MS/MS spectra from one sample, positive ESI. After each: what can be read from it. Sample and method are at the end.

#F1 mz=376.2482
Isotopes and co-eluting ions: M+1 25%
**dominant (above 50% of base peak)** 376.2488 [C22H34NO4+ (precursor)]
**minor (5-20%)** 138.0908 [C8H12NO+] 152.1071 [C9H14NO+]
**trace (below 5%)** 71.9020 178.1222 [C11H16NO+] 264.1570 278.1756 [C16H24NO3+]
-> C22H34NO4+; most likely C22H33NO4 as [M+H]+. No structure assigned. Eluted at 536 s. CE 32.

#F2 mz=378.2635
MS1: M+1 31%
**dominant (above 50% of base peak)** 378.2651 [C22H36NO4+ (precursor)]
**trace (below 5%)** 79.0541 [C6H7+] 81.0693 [C6H9+] 91.0545 [C7H7+] 95.0847 [C7H11+] 117.0716 144.8334 151.0984 [C9H13NO+•] 164.1057 176.1084 218.1550 [C14H20NO+] 259.1691 [C17H23O2+] 266.1740 360.2545 [C22H34NO3+]
-> Ion formula probably C22H36NO4+. Eluted at 540 s. CE 32.

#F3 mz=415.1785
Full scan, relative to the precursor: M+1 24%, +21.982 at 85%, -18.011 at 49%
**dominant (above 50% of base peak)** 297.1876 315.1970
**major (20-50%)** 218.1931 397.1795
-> Ion formula probably C20H31O7S+. Eluted at 537 s. CE 32.

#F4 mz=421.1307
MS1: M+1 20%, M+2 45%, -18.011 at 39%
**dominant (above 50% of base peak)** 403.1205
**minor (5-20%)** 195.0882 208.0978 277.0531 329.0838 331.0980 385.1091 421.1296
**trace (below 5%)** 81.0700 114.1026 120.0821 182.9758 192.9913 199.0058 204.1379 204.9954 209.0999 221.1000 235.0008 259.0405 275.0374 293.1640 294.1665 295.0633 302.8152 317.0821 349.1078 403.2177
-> Losses from the precursor: H2O to 403.1205, 2 H2O to 385.1091. No formula scored well. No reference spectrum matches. Eluted at 538 s. CE 32.

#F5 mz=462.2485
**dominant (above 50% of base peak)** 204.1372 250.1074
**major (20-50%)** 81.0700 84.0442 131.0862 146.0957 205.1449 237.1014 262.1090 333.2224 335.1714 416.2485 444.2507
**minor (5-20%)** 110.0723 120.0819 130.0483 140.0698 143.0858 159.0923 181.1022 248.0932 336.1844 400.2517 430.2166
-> Fragments with one fitting formula: 159.0923 C10H11N2+, 143.0858 C11H11+, 131.0862 C10H11+, 84.0442 C4H6NO+, 81.0700 C6H9+. No formula scored well. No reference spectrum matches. The spectrum may be mixed. Eluted at 539 s. CE 32.

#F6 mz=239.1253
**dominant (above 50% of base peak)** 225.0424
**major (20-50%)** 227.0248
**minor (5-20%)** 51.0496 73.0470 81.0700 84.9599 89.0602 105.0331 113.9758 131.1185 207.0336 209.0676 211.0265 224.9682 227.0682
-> Reads as siloxane background ion. The spectrum may be mixed. Eluted at 535 s. CE 32.

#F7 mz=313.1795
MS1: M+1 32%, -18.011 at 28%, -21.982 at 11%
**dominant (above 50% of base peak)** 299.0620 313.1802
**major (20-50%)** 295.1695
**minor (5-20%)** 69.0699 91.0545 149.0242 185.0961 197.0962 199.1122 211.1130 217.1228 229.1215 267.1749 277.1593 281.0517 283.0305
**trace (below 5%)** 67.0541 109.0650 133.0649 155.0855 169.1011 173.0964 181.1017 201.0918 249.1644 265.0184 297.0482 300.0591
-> Losses from the precursor: H2O to 295.1695, 2 H2O to 277.1593. Fragments with one fitting formula: 169.1011 C13H13+, 155.0855 C12H11+, 109.0650 C7H9O+, 91.0545 C7H7+, 69.0699 C5H9+, 67.0541 C5H7+. No formula scored well. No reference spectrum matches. Eluted at 539 s. CE 32.

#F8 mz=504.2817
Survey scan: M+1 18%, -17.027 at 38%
**dominant (above 50% of base peak)** 152.0569 [C5H6N5O+]
**minor (5-20%)** 486.2711 [C25H36N5O5+]
**trace (below 5%)** 504.2757
-> C25H38N5O6+; most likely C25H37N5O6 as [M+H]+. No structure assigned. Likely class: Fatty Acyls. Eluted at 540 s. CE 32.
Chance of each structure for C25H37N5O6 [M+H]+: 14% O=C(CCCCCCC1C(=O)CC(O)C1C=CC(O)CCCCCO)Nc1nc2[nH]cnc2c(=O)[nH]1 (in silico) | 86% none of these

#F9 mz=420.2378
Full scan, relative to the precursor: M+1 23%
**dominant (above 50% of base peak)** 420.2379 [C23H34NO6+ (precursor)]
**minor (5-20%)** 208.0974 [C11H14NO3+] 403.1189
**trace (below 5%)** 105.0667 120.0808 [C8H10N+] 129.0705 [C10H9+] 134.0968 [C9H12N+] 144.0817 [C10H10N+] 147.1041 [C10H13N+•] 162.0905 [C10H12NO+] 169.0737 [C8H11NO3+•] 182.0824 195.0885 [C10H13NO3+•] 204.1377 [C13H18NO+] 206.0810 [C11H12NO3+] 220.0955 221.1061 222.1128 [C12H16NO3+] 234.1128 [C13H16NO3+] 235.1204 [C13H17NO3+•] 248.1640 [C15H22NO2+] 250.1450 293.1628 [C16H23NO4+•] 294.1715 374.2306 384.1090 402.1187 402.2301
-> Ion formula probably C23H34NO6+. Eluted at 538 s. CE 32.

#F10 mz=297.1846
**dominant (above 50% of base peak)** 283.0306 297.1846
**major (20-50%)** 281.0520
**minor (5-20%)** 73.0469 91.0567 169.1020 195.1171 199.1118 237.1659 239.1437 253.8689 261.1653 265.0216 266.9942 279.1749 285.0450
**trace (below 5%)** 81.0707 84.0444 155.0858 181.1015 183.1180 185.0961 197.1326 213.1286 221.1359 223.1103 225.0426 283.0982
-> Ion formula probably C20H25O2+. The spectrum may be mixed. Eluted at 539 s. CE 32.

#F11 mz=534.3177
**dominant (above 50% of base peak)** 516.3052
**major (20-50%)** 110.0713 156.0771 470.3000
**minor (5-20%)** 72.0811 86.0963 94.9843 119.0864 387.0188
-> Formula candidates: C28H44N3O7+ 0.85. If right, neutral C28H43N3O7, [M+H]+. Assuming C28H44N3O7+: fragments: 516.3052 C28H42N3O6+, 470.3000 C27H40N3O4+, 156.0771 C6H10N3O2+, 119.0864 C9H11+, 110.0713 C5H8N3+, 86.0963 C5H12N+, 72.0811 C4H10N+. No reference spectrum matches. Eluted at 536 s. CE 32.

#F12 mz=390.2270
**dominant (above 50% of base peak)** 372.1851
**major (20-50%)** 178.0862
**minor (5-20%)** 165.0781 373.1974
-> Ion formula C22H32NO5+; adduct and structure open. This scan alone may not settle the call. The spectrum may be mixed. Eluted at 538 s. CE 32.

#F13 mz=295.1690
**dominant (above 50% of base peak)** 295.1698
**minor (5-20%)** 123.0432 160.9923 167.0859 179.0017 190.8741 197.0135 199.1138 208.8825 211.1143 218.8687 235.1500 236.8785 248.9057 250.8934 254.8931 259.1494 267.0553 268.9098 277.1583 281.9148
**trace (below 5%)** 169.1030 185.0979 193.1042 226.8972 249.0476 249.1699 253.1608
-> Ion formula C20H23O2+; adduct and structure open. May be an in-source fragment. The spectrum may be mixed. Eluted at 539 s. CE 32.

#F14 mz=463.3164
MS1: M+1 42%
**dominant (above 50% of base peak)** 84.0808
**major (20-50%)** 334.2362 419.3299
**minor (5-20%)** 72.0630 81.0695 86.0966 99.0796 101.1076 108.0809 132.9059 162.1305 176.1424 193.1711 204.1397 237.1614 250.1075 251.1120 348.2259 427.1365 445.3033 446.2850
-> Fragments with one fitting formula: 108.0809 C7H10N+, 101.1076 C5H13N2+, 86.0966 C5H12N+, 84.0808 C5H10N+, 81.0695 C6H9+. No formula scored well. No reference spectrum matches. Eluted at 539 s. CE 32.

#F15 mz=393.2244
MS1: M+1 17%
**dominant (above 50% of base peak)** 393.2242 [C20H34NaO6+ (precursor)]
**minor (5-20%)** 375.2144 [C20H32NaO5+]
**trace (below 5%)** 331.1847 357.2010 373.1595
-> Ion formula probably C20H34NaO6+. Eluted at 536 s. CE 32.
Chance of each structure for C20H34O6 [M+Na]+: 36% 6-keto-PGF1a, CCCCCC(O)C=CC1C(O)CC(O)C1CC(=O)CCCCC(=O)O | 6% CC1(O)CC23CC1CCC2C(C)(O)C1CC(O)C(C)(C)C1(O)C(O)C3O | 5% grayanotoxin III, CC1(O)CC23CC(O)C4(O)C(CC(O)C4(C)C)C(C)(O)C2CCC1C3O | 53% none of these

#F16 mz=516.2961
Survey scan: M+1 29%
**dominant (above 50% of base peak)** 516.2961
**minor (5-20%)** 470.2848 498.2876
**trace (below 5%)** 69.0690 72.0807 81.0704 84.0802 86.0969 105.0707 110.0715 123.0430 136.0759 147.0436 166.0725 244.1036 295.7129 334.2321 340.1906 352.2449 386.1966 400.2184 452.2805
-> C29H42NO7+; most likely C29H41NO7 as [M+H]+. No structure assigned. Eluted at 535 s. CE 32.

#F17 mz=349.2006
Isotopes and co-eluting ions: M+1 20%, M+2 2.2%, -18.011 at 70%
**dominant (above 50% of base peak)** 331.1902 [C20H27O4+] 349.2002 [C20H29O5+ (precursor)]
**major (20-50%)** 185.0958 [C13H13O+] 313.1815
**minor (5-20%)** 67.0546 [C5H7+] 95.0502 109.0651 [C7H9O+] 129.0706 [C10H9+] 131.0870 143.0866 [C11H11+] 155.0873 157.1024 159.0806 [C11H11O+] 167.0856 [C13H11+] 169.1018 [C13H13+] 173.0983 181.1015 [C14H13+] 183.1179 [C14H15+] 187.1132 199.1119 [C14H15O+] 201.1288 203.1070 [C13H15O2+] 211.1128 217.1226 [C14H17O2+] 229.1232 [C15H17O2+] 247.1322 [C15H19O3+] 277.1584 [C20H21O+] 295.1698 [C20H23O2+]
-> C20H29O5+; most likely C20H28O5 as [M+H]+. No structure assigned. Eluted at 539 s. CE 32.

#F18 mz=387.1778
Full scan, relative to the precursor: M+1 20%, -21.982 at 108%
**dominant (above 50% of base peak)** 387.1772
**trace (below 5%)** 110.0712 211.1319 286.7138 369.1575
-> Ion formula probably C20H28NaO6+. Eluted at 540 s. CE 32.

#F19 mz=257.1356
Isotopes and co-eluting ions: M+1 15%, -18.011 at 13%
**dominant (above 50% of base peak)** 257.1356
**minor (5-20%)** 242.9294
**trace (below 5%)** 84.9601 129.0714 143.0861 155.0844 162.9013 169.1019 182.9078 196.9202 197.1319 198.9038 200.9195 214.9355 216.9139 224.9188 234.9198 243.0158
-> Reads as inorganic or metal-containing ion. Eluted at 538 s. CE 32.

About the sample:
Organism: Homo sapiens
Mass spectrometer: Thermo Q Exactive HF-X Orbitrap
Clinical group: normal semen quality
Birth outcome: Not-live birth
Material: seminal plasma
Sample: chromatography: Reversed phase; Acquity UPLC HSS T3 C18 (100 x 2.1mm, 1.8um); seminal quality: NSQ
Project: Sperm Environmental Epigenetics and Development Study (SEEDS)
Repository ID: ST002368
